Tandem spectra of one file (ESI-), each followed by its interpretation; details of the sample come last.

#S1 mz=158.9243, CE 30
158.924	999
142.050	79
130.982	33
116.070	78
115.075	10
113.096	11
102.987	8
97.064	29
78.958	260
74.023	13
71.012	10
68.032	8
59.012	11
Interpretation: The ion at 78.958 would be the monomer if this is a proton-bound dimer. Neutral losses: HPO3 to 78.958. Eluted at 78 s.

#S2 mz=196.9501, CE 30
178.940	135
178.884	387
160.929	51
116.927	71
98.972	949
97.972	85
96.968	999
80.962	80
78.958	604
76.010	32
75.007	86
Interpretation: Likely inorganic or metal-containing ion. Estimated probability 0.80. The spectrum may be mixed. Eluted at 78 s.

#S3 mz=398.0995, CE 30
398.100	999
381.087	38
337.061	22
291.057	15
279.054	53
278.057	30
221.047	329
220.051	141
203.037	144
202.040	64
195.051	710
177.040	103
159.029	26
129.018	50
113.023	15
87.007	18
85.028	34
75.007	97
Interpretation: Candidate ion formulas, none certain: C16H20N3O7S- (96% of fragment height). By mass alone: 75.007 C2H3O3-. Eluted at 82 s.

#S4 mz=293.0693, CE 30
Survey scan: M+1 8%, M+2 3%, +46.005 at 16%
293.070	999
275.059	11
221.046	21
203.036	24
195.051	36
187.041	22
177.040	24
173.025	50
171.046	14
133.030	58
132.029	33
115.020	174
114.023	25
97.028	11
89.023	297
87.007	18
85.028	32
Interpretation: Candidate ion formulas, none certain: C12H13N4O3S- (100% of fragment height). Top candidate: [M-H]- of C12H14N4O3S. Assuming C12H13N4O3S-: fragments: 195.051 C7H7N4O3-, 187.041 C8H11O3S-, 177.040 C7H5N4O2-, 173.025 C7H9O3S-, 171.046 C8H11O2S-, 89.023 C3H5O3-, 87.007 C3H3O3-, 85.028 C4H5O2-. Eluted at 83 s.

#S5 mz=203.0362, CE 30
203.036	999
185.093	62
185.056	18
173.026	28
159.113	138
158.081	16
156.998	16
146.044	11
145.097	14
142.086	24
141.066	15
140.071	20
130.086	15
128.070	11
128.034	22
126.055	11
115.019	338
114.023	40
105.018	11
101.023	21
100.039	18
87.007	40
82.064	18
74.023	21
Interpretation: By mass alone: 87.007 C3H3O3-. Eluted at 83 s.

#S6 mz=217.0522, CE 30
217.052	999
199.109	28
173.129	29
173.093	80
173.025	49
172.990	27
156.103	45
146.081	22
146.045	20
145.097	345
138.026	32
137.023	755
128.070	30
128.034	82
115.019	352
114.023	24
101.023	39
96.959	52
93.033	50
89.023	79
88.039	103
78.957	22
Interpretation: By mass alone: 89.023 C3H5O3-. The spectrum may be mixed. Eluted at 84 s.

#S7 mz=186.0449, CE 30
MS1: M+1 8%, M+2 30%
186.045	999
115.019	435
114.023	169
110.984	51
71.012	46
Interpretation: Candidate ion formulas, none certain: C7H9ClN3O- (68% of fragment height). Eluted at 85 s.

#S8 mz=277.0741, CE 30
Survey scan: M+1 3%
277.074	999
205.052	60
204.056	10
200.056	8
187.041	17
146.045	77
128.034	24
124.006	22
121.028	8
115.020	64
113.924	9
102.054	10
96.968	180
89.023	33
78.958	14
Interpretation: Neutral losses: C6H10O5 to 115.020. By mass alone: 89.023 C3H5O3-. Eluted at 86 s.

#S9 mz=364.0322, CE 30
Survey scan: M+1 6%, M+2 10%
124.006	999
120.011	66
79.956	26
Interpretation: Candidate ion formulas, none certain: C12H14NO10S- (100% of fragment height). Eluted at 86 s.

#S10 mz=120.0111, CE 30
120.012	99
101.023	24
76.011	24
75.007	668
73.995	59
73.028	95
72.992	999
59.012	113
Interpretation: By mass alone: 73.028 C3H5O2-, 59.012 C2H3O2-. Eluted at 86 s.

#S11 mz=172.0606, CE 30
155.045	116
128.071	28
115.919	28
114.018	35
105.037	27
104.034	999	C3H6NO3- (loss of C4H4O)
89.023	43	C3H5O3- (loss of C4H5NO)
74.023	28
72.008	42	C2H2NO2-
58.028	45	C2H4NO-
Interpretation: C7H10NO4-; most likely C7H11NO4 as [M-H]-. No structure assigned. Estimated probability 0.87. The spectrum may be mixed. Eluted at 87 s.
Possible structures for C7H11NO4 [M-H]- (probability): 2-[[(E)-but-2-enoyl]amino]-3-hydroxypropanoic acid, CC=CC(=O)NC(CO)C(=O)O (in silico): 0.15 | something else: 0.85

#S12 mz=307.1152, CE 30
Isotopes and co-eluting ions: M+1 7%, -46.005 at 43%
307.116	54
218.010	91
217.119	77	C9H17N2O4- (loss of C2H2O4)
187.109	43	C8H15N2O3-
172.022	36
160.061	45	C6H10NO4-
145.097	571	C6H13N2O2-
145.061	274	C5H9N2O3-
142.050	47	C6H8NO3-
128.034	589	C5H6NO3-
127.050	22
126.002	21
124.006	999
119.034	297	C4H7O4-
104.034	60	C3H6NO3-
101.023	432	C4H5O3-
100.039	446	C4H6NO2-
89.023	221	C3H5O3-
87.007	30
86.023	257	C3H4NO2-
83.012	26
72.991	21
71.012	39
59.012	302	C2H3O2-
Interpretation: Ion formula probably C11H19N2O8-. Estimated probability 0.69. Eluted at 87 s.

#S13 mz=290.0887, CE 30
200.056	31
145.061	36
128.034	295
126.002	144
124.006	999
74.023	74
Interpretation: Neutral losses: C6H10O5 to 128.034. By mass alone: 74.023 C2H4NO2-. Eluted at 88 s.

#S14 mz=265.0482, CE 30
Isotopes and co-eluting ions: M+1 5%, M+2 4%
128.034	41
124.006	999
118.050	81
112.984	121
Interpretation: Candidate ion formulas, none certain: C8H13N2O6S- (85% of fragment height). By mass alone: 118.050 C4H8NO3-. Eluted at 88 s.

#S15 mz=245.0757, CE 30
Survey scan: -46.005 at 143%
245.077	27
227.104	262
183.114	27
161.092	390
145.097	221
128.071	26
124.006	27
118.050	999	C4H8NO3-
104.034	382	C3H6NO3-
98.023	152
89.023	143	C3H5O3-
87.007	25
74.023	80	C2H4NO2-
72.008	100
Interpretation: Ion formula probably C7H12F3N2O4-. Another ion of the same compound would help confirm this. Estimated probability 0.87. Eluted at 89 s.

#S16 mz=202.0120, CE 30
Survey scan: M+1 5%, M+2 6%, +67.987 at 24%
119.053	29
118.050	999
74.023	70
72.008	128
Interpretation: By mass alone: 118.050 C4H8NO3-, 74.023 C2H4NO2-, 72.008 C2H2NO2-. Eluted at 89 s.

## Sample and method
Organism or sample type: Mus musculus
Acquired on: Thermo Q Exactive Orbitrap
Run details: method: negative mode; strain: C57BL/6; time: day 21 after surgery; treatment: sham surgery; material: kidney; chromatography: Reversed phase; ACQUITY UPLC® HSS T3 column
Title: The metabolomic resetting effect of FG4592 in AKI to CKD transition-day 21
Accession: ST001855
